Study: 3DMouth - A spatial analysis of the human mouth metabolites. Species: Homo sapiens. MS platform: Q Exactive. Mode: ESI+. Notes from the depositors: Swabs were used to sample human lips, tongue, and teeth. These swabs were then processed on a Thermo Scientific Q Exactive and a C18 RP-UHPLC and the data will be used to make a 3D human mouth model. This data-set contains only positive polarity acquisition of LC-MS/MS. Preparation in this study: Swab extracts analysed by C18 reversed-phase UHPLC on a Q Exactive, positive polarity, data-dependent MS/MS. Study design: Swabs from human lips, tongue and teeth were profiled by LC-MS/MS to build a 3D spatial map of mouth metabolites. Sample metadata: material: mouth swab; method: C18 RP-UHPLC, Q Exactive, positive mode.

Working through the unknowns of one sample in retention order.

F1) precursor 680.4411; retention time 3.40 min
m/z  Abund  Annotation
87.045  1324  C4H7O2+
89.060  6396  C4H9O2+
90.064  159
103.076  10000  C5H11O2+
104.080  490
107.072  127
117.092  191
123.093  156
125.128  121
131.072  410  C6H11O3+
133.086  4612
134.091  418
147.102  4165  C7H15O3+
148.107  222
161.118  152
167.930  116
175.098  253
177.112  1481  C8H17O4+
191.130  255
239.154  171
283.177  147
447.352  161
508.772  165
530.688  125
Identity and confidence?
Tentatively COCCOCCOCCOCCOCCOCCOCCOCCOCCOCCOCCOCCOCCOCCOC (C30H62O15, [M+NH4]+).
Candidates for C30H62O15 [M+NH4]+, with the chance of each: COCCOCCOCCOCCOCCOCCOCCOCCOCCOCCOCCOCCOCCOCCOC: 59%; something else: 41%

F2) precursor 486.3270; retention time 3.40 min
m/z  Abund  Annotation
85.065  2150  C5H9O+
86.069  152
87.045  4446  C4H7O2+
88.048  229
89.060  2441  C4H9O2+
103.076  10000  C5H11O2+
104.079  583
117.091  753  C6H13O2+
129.091  2874  C7H13O2+
130.094  268
131.070  184
133.086  1648
134.090  111
147.101  3413  C7H15O3+
148.105  312
161.117  148
173.117  1394  C9H17O3+
174.121  151
175.096  100
177.112  443  C8H17O4+
191.128  131
469.300  146
486.327  1471  C22H48NO10+ precursor
What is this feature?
Tentatively C=CCOCCOCCOCCOCCOCCOCCOCCOCCOCCOC (C22H44O10, [M+NH4]+). Class: Organooxygen compounds.
Candidates for C22H44O10 [M+NH4]+, with the chance of each: C=CCOCCOCCOCCOCCOCCOCCOCCOCCOCCOC: 61%; something else: 39%

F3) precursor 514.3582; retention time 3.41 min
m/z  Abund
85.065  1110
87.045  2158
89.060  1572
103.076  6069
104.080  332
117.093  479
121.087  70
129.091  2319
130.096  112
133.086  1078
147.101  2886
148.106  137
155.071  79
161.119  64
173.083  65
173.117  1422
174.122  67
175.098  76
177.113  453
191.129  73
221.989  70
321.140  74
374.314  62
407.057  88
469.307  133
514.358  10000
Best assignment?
Low-mass fragments fit 117.093 C6H13O2+, 89.060 C4H9O2+, 87.045 C4H7O2+. Possible markers: 89.060 (polyethylene glycol unit).

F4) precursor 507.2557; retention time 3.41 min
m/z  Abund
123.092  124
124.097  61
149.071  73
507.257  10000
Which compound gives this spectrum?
The ion is C22H44KO10+. This ion alone may not settle the call.

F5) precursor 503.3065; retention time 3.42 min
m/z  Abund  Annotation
87.045  1235  C4H7O2+
89.060  10000  C4H9O2+ (piece *CCOCCO)
90.064  570
101.060  9111  C5H9O2+
102.063  1105
103.076  3901  C5H11O2+
104.079  322
107.070  269
123.092  5361
131.070  256
133.086  5728
134.090  441
147.101  1489  C7H15O3+
149.071  2083
166.097  679
177.112  1296  C8H17O4+ (piece *CCOCCOCCOCCO)
192.077  578
271.155  859  C14H23O5+
288.028  293
289.037  240
297.134  629
314.161  922
323.115  296
340.140  297
377.088  247
419.218  306
445.196  317
471.183  571
Annotation?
Likely undecaethylene glycol, OCCOCCOCCOCCOCCOCCOCCOCCOCCOCCOCCO (C22H46O12, [M+H]+).
Candidates for C22H46O12 [M+H]+, with the chance of each: undecaethylene glycol, OCCOCCOCCOCCOCCOCCOCCOCCOCCOCCOCCO: 85%; something else: 15%

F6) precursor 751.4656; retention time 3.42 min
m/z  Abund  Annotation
87.045  519  C4H7O2+
89.060  1385  C4H9O2+
103.076  10000  C5H11O2+
104.079  560
117.091  697  C6H13O2+
133.086  886
147.102  2646  C7H15O3+
148.106  152
177.115  196
271.030  206
What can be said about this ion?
Ion formula probably C34H71O17+.
Candidates for C34H70O17 [M+H]+, with the chance of each: COCCOCCOCCOCCOCCOCCOCCOCCOCCOCCOCCOCCOCCOCCOCCOCCOC: 46%; something else: 54%

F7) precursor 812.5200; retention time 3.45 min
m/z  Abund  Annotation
87.045  407  C4H7O2+
89.060  1259  C4H9O2+
103.076  10000  C5H11O2+
104.079  493
113.060  105
117.091  654  C6H13O2+
133.086  769
147.102  3154  C7H15O3+
148.105  247
161.117  171
177.112  205
191.128  108
447.347  123
812.521  571  C36H78NO18+ precursor
What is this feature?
Tentatively COCCOCCOCCOCCOCCOCCOCCOCCOCCOCCOCCOCCOCCOCCOCCOCCOCCOC (C36H74O18, [M+NH4]+).
Candidates for C36H74O18 [M+NH4]+, with the chance of each: COCCOCCOCCOCCOCCOCCOCCOCCOCCOCCOCCOCCOCCOCCOCCOCCOCCOC: 58%; COCCOCCOCCOCCOCCOCC(COCCOCCOCCOCCOCCOC)OCCOCCOCCOCCOCCOC: 5%; something else: 37%

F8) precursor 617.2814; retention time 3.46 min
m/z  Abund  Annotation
121.076  305
147.055  250
149.071  429  C8H9N2O+
161.107  119
163.123  367
175.050  1580  C9H7N2O2+
176.054  140
187.087  197
189.102  385
193.061  3113  C9H9N2O3+
194.064  329
207.113  563  C11H15N2O2+
215.081  149
233.092  338
251.102  10000  C12H15N2O4+
252.106  1451
253.108  102
309.144  284
Which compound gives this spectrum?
Ion formula probably C30H41N4O10+.
